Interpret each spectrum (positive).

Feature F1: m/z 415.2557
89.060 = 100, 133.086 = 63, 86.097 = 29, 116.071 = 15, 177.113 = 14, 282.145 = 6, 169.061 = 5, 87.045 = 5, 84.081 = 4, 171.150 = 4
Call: Formula candidates: C19H35N4O6+ 0.36. Low-mass fragments fit 116.071 C5H10NO2+, 89.060 C4H9O2+, 86.097 C5H12N+. Possible markers: 89.060 (polyethylene glycol unit), 86.097 (leucine or isoleucine immonium). Eluted at 3.7 min.

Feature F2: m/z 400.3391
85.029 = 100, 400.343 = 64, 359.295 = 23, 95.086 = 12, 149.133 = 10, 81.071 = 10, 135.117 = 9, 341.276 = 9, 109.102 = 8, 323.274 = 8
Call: Low-mass fragments fit 149.133 C11H17+, 135.117 C10H15+, 109.102 C8H13+, 95.086 C7H11+, 85.029 C4H5O2+, 81.071 C6H9+. Eluted at 9.7 min.

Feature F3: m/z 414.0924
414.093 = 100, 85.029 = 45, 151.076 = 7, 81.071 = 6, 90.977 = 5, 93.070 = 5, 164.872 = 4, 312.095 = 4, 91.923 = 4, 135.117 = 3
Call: Low-mass fragments fit 135.117 C10H15+, 93.070 C7H9+, 85.029 C4H5O2+, 81.071 C6H9+. Eluted at 9.8 min.

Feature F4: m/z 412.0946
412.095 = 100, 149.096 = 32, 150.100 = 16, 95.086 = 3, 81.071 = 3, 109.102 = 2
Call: Formula candidates: C18H17F3N3O3S+ 0.38. Low-mass fragments fit 109.102 C8H13+, 95.086 C7H11+, 81.071 C6H9+. Eluted at 9.8 min.

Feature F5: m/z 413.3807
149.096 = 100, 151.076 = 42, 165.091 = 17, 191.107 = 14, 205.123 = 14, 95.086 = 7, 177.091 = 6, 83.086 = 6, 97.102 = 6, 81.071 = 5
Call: Low-mass fragments fit 97.102 C7H13+, 95.086 C7H11+, 83.086 C6H11+. Eluted at 10.7 min.

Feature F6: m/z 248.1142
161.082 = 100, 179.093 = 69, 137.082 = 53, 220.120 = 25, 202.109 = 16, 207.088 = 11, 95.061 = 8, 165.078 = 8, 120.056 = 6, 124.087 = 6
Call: Ion formula probably C11H14N5O2+. Confidence 0.61. Eluted at 11.1 min.
Fragment ions: m/z 220.120 C10H14N5O+ loss of CO | m/z 207.088 C9H11N4O2+ loss of C2H3N | m/z 202.109 C10H12N5+ loss of CH2O2 | m/z 179.093 C8H11N4O+ loss of C3H3NO | m/z 165.078 C7H9N4O+ loss of C4H5NO | m/z 161.082 C8H9N4+ loss of C3H5NO2 | m/z 137.082 C6H9N4+ loss of C5H5NO2 | m/z 124.087 C6H10N3+ loss of C5H4N2O2 | m/z 120.056 C6H6N3+ loss of C5H8N2O2 | m/z 95.061 C5H7N2+ loss of C6H7N3O2

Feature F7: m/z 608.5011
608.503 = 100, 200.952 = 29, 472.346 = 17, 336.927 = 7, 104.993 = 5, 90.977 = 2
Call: Reads as inorganic or metal-containing ion. This scan alone may not settle the call. Confidence 0.78. Eluted at 12.0 min.

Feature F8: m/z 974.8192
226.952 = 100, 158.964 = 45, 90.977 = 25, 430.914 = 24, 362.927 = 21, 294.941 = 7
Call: Probably not a sample metabolite as such: salt cluster ion, C14H10O24F6Na13+. Confidence 0.88. Eluted at 12.4 min.

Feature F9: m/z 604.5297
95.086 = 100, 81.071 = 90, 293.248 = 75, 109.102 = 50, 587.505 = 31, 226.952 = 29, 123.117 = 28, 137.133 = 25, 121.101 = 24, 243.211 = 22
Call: Ion C38H70NO4+, likely [M+NH4]+ of C38H66O4; structure open. Class: Fatty Acyls. Confidence 0.98. Eluted at 13.5 min.
Fragment ions: m/z 587.505 C38H67O4+ loss of NH3 | m/z 293.248 C19H33O2+ | m/z 243.211 C18H27+ | m/z 137.133 C10H17+ | m/z 123.117 C9H15+ | m/z 121.101 C9H13+ | m/z 109.102 C8H13+ | m/z 95.086 C7H11+ | m/z 81.071 C6H9+
Possible structures for C38H66O4 [M+NH4]+ (probability): CCC=CCC=CCC=CCCCCCCCC(=O)OC(C=CCCCCCCCC)CCCCCCCCC(=O)O (0.05) | CCCCCCC=CCC=CCCCCCCCC(=O)OC(C=CCC=CCCCCCC)CCCCCCC(=O)O (0.04) | CCCCCC=CCC=CCCCCCCCC(=O)OCCOC(=O)CCCCCCCC=CCC=CCCCCC (0.04) | CCCCCC(C=CC=CCCCCCCCC(=O)OC)C(C=CC=CCCCCCCCC(=O)OC)CCCCC (in silico) (0.04) | none of these (0.83)

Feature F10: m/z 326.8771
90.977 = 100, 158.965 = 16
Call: Reads as inorganic or metal-containing ion. Confidence 0.65. Eluted at 13.8 min.

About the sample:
Species: Mus musculus
Instrument: Q Exactive
Study design: Mice were fed a normal, iron-enriched (0.6% Fe) or iron-depleted diet for about three months. Fecal metabolites were tracked over time to see how dietary iron changes the gut metabolome.
Extract: methanol-water (4:1)
Method: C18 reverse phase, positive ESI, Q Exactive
Health: healthy
Material: feces
Data set: Mouse dietary study - iron supplementation and depletion
